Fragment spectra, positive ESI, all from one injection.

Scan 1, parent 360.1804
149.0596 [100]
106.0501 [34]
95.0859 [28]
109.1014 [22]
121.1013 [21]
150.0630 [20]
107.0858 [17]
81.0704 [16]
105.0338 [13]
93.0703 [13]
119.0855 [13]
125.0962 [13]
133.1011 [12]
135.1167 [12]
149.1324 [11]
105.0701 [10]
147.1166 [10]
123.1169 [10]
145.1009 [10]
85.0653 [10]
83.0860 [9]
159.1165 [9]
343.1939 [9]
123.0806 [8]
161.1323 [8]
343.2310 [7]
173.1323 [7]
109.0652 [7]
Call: Ion formula probably C20H26NO5+. This scan alone may not settle the call. Estimated probability 0.66. Retention 5.1 min.
Fragment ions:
81.0704 C6H9+
83.0860 C6H11+
85.0653 C5H9O+
93.0703 C7H9+
95.0859 C7H11+
105.0338 C7H5O+
105.0701 C8H9+
107.0858 C8H11+
109.0652 C7H9O+
109.1014 C8H13+
119.0855 C9H11+
123.1169 C9H15+
135.1167 C10H15+
145.1009 C11H13+
147.1166 C11H15+
149.0596 C9H9O2+
149.1324 C11H17+
159.1165 C12H15+
161.1323 C12H17+
173.1323 C13H17+

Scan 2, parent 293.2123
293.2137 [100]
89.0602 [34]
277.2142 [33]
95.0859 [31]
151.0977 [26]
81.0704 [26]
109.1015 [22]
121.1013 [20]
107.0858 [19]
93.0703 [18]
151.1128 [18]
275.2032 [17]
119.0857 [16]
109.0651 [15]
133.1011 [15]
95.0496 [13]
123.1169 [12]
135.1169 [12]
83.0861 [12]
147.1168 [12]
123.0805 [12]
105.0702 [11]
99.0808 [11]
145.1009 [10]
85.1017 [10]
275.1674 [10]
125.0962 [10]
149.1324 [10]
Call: Neutral losses: H2O to 275.2032. Low-mass fragments fit 149.1324 C11H17+, 147.1168 C11H15+, 145.1009 C11H13+, 135.1169 C10H15+, 123.1169 C9H15+, 119.0857 C9H11+, 109.1015 C8H13+, 109.0651 C7H9O+, 107.0858 C8H11+, 105.0702 C8H9+, 99.0808 C6H11O+, 95.0859 C7H11+, 95.0496 C6H7O+, 93.0703 C7H9+, 89.0602 C4H9O2+, 85.1017 C6H13+, 83.0861 C6H11+, 81.0704 C6H9+. Formula: undetermined. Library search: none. Retention 5.1 min.

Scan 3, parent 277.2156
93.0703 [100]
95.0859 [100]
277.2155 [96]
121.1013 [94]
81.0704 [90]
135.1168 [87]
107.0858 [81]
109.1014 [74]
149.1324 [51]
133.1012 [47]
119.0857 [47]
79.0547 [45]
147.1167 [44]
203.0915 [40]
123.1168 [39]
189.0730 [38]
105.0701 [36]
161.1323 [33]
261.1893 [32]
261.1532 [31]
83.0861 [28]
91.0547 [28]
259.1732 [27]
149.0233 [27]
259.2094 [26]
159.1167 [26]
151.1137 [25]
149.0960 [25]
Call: Ion formula C18H29O2+; adduct and structure open. This scan alone may not settle the call. Estimated probability 0.95. Retention 5.1 min.
Fragment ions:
79.0547 C6H7+
81.0704 C6H9+
83.0861 C6H11+
91.0547 C7H7+
93.0703 C7H9+
95.0859 C7H11+
105.0701 C8H9+
107.0858 C8H11+
109.1014 C8H13+
119.0857 C9H11+
123.1168 C9H15+
135.1168 C10H15+
147.1167 C11H15+
149.1324 C11H17+
159.1167 C12H15+
161.1323 C12H17+
277.2155 precursor

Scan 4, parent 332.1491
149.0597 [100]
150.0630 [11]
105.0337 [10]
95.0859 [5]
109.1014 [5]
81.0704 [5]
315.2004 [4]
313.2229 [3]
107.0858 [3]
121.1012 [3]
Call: Likely Diethylene glycol dibenzoate, O=C(OCCOCCOC(=O)c1ccccc1)c1ccccc1 or a close isomer (C18H18O5, [M+NH4]+). Estimated probability 0.75. Retention 5.2 min.
Structure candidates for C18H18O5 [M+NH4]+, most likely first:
32% Diethylene glycol dibenzoate, O=C(OCCOCCOC(=O)c1ccccc1)c1ccccc1
68% not listed
Fragment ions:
81.0704 C6H9+
95.0859 C7H11+
105.0337 C7H5O+
109.1014 C8H13+
149.0597 C9H9O2+

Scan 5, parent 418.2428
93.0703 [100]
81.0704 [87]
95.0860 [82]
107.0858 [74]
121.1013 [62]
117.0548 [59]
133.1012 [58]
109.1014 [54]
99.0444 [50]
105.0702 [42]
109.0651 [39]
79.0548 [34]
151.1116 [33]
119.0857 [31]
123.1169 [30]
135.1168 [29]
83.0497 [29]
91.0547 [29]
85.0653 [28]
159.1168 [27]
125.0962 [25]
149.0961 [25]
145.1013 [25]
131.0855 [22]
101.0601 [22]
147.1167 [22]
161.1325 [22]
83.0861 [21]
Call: Likely formula C20H32O8 ([M+NH4]+, ion C20H36NO8+). Estimated probability 0.71. Retention 5.2 min.
Fragment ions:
79.0548 C6H7+
81.0704 C6H9+
83.0497 C5H7O+
83.0861 C6H11+
85.0653 C5H9O+
91.0547 C7H7+
93.0703 C7H9+
95.0860 C7H11+
99.0444 C5H7O2+
101.0601 C5H9O2+
105.0702 C8H9+
107.0858 C8H11+
109.0651 C7H9O+
109.1014 C8H13+
117.0548 C5H9O3+
119.0857 C9H11+
123.1169 C9H15+
131.0855 C10H11+
135.1168 C10H15+
145.1013 C11H13+
147.1167 C11H15+
151.1116 C10H15O+
159.1168 C12H15+
161.1325 C12H17+

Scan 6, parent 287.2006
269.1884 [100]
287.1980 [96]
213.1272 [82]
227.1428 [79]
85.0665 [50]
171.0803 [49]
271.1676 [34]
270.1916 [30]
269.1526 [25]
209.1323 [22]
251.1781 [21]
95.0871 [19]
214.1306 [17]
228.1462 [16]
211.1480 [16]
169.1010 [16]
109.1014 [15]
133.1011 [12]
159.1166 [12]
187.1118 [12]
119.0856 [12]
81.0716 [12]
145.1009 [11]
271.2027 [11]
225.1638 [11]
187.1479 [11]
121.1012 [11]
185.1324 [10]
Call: Low-mass fragments fit 169.1010 C13H13+, 159.1166 C12H15+, 145.1009 C11H13+, 119.0856 C9H11+, 109.1014 C8H13+. Formula: undetermined. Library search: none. Retention 5.2 min.

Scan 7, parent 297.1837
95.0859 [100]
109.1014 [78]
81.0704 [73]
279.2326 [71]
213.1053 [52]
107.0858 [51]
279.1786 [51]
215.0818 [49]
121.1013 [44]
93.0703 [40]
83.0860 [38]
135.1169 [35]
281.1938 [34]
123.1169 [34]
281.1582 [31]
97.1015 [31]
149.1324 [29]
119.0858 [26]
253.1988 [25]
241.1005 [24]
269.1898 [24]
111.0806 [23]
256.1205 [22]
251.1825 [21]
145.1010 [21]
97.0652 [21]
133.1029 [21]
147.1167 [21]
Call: Neutral losses: CO to 269.1898. Low-mass fragments fit 149.1324 C11H17+, 147.1167 C11H15+, 145.1010 C11H13+, 135.1169 C10H15+, 123.1169 C9H15+, 119.0858 C9H11+, 111.0806 C7H11O+, 109.1014 C8H13+, 107.0858 C8H11+, 97.1015 C7H13+, 97.0652 C6H9O+, 95.0859 C7H11+, 93.0703 C7H9+, 83.0860 C6H11+, 81.0704 C6H9+. Tentative formulas, best first: C20H25O2+, score 0.26. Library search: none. Retention 5.2 min.

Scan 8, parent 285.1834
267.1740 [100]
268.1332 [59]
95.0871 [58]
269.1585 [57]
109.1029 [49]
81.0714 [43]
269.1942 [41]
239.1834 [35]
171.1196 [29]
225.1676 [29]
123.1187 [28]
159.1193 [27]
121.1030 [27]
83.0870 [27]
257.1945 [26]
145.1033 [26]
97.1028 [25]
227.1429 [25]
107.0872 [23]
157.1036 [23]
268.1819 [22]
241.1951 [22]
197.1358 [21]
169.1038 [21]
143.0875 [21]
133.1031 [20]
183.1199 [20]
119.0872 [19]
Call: Neutral losses: H2O to 267.1740, CO2 to 241.1951. Formula: undetermined. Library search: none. Retention 5.3 min.

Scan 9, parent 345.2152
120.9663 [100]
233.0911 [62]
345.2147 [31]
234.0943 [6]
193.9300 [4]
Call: Ion formula C16H35NaO4P+; adduct and structure open. Some main peaks are unassigned, so the spectrum may be mixed. Retention 5.4 min.

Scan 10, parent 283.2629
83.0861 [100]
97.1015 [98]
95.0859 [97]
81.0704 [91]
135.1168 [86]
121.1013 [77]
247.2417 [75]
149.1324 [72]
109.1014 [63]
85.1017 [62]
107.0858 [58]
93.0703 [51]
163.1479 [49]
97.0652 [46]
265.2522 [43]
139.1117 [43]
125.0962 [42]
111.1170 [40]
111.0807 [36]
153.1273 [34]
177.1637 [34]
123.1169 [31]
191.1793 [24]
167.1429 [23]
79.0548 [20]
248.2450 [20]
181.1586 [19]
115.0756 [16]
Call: Likely formula C18H34O2 ([M+H]+, ion C18H35O2+). Estimated probability 0.87. Retention 5.5 min.
Fragment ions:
79.0548 C6H7+
81.0704 C6H9+
83.0861 C6H11+
85.1017 C6H13+
93.0703 C7H9+
95.0859 C7H11+
97.0652 C6H9O+
97.1015 C7H13+
107.0858 C8H11+
109.1014 C8H13+
111.0807 C7H11O+
111.1170 C8H15+
115.0756 C6H11O2+
123.1169 C9H15+
135.1168 C10H15+
139.1117 C9H15O+
149.1324 C11H17+
153.1273 C10H17O+
167.1429 C11H19O+
181.1586 C12H21O+
247.2417 C18H31+ (2 H2O lost)
265.2522 C18H33O+ (H2O lost)

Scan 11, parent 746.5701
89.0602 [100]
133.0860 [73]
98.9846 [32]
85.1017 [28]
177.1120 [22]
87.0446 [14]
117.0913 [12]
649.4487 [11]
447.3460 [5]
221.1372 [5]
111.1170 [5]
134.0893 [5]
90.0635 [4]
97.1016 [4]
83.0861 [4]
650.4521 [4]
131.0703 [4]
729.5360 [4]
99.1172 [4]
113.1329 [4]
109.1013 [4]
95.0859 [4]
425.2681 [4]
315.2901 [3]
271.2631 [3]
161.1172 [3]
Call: Low-mass fragments fit 117.0913 C6H13O2+, 89.0602 C4H9O2+, 87.0446 C4H7O2+, 85.1017 C6H13+. Formula: undetermined. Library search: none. Retention 5.5 min.

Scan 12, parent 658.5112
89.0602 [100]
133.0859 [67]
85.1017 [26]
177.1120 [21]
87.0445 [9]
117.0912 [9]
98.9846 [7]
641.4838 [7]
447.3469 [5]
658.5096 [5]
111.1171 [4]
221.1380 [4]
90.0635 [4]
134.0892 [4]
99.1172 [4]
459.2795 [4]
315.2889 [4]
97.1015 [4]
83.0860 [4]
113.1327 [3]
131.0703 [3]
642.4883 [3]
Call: Tentatively C13-Alcohol-10-ethoxylate, CCCCCCCCCCCCCOCCOCCOCCOCCOCCOCCOCCOCCOCCOCCO or a related isomer (C33H68O11, [M+NH4]+). Estimated probability 0.52. Retention 5.5 min.
Structure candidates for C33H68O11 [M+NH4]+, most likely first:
41% C13-Alcohol-10-ethoxylate, CCCCCCCCCCCCCOCCOCCOCCOCCOCCOCCOCCOCCOCCOCCO
5% CC(C)CCCCCCCCCCOCCOCCOCCOCCOCCOCCOCCOCCOCCOCCO
54% not listed
Fragment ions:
85.1017 C6H13+
87.0445 C4H7O2+
89.0602 C4H9O2+
99.1172 C7H15+
111.1171 C8H15+
117.0912 C6H13O2+
177.1120 C8H17O4+
221.1380 C10H21O5+
459.2795 C20H43O11+
641.4838 C33H69O11+ (NH3 lost)
658.5096 precursor

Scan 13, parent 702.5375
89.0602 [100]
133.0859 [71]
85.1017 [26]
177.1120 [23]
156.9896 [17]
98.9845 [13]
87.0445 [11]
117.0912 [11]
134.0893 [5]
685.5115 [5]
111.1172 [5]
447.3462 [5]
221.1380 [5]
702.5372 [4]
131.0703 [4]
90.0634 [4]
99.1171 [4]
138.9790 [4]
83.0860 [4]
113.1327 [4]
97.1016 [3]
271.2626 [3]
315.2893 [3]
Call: Likely formula C35H72O12 ([M+NH4]+, ion C35H76NO12+). Estimated probability 0.78. Retention 5.5 min.
Structure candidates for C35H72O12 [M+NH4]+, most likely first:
47% CCCCCCCCCCCCCOCCOCCOCCOCCOCCOCCOCCOCCOCCOCCOCCO
4% CC(C)CCCCCCCCCCOCCOCCOCCOCCOCCOCCOCCOCCOCCOCCOCCO
49% not listed
Fragment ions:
85.1017 C6H13+
87.0445 C4H7O2+
89.0602 C4H9O2+
111.1172 C8H15+
117.0912 C6H13O2+
131.0703 C6H11O3+
177.1120 C8H17O4+
221.1380 C10H21O5+
685.5115 C35H73O12+ (NH3 lost)
702.5372 precursor

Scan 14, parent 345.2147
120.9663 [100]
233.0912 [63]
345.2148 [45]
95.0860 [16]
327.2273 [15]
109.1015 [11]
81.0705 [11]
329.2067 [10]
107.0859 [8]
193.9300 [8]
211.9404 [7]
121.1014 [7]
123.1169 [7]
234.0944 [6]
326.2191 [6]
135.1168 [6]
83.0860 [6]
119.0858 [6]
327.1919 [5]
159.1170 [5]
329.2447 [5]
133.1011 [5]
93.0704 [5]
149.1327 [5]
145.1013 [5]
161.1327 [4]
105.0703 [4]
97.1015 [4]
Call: Ion formula C16H35NaO4P+; adduct and structure open. This scan alone may not settle the call. Retention 5.5 min.

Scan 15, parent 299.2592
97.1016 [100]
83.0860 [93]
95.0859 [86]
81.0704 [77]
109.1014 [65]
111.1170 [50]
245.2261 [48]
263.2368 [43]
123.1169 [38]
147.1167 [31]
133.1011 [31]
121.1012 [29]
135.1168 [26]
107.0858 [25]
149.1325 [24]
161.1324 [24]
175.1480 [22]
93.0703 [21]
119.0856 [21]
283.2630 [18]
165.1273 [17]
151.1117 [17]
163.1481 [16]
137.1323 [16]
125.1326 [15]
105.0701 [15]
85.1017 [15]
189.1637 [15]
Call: Likely formula C18H34O3 ([M+H]+, ion C18H35O3+). Estimated probability 0.80. Retention 5.6 min.
Structure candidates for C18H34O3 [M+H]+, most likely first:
31% FA 18:1+1O, CCCCCCCCC1OC1CCCCCCCC(=O)O
5% 10-Oxooctadecanoic acid, CCCCCCCCC(=O)CCCCCCCCC(=O)O
4% 12-Oxooctadecanoic acid, CCCCCCC(=O)CCCCCCCCCCC(=O)O
60% not listed
Fragment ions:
81.0704 C6H9+
83.0860 C6H11+
85.1017 C6H13+
93.0703 C7H9+
95.0859 C7H11+
97.1016 C7H13+
105.0701 C8H9+
107.0858 C8H11+
109.1014 C8H13+
111.1170 C8H15+
119.0856 C9H11+
123.1169 C9H15+
125.1326 C9H17+
135.1168 C10H15+
137.1323 C10H17+
147.1167 C11H15+
149.1325 C11H17+
151.1117 C10H15O+
161.1324 C12H17+
163.1481 C12H19+
245.2261 C18H29+ (3 H2O lost)
263.2368 C18H31O+ (2 H2O lost)

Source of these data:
Species named by the depositors: Bike
Mass spectrometer: Q Exactive
Study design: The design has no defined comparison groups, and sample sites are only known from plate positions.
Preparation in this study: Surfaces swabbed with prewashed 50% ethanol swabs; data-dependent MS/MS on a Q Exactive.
Setting: bike and helmet surfaces
Material: swab of bike, helmet or lock surface
Extract: 50% ethanol swab
Dataset: Wide MS Course Human Habitat Group 1
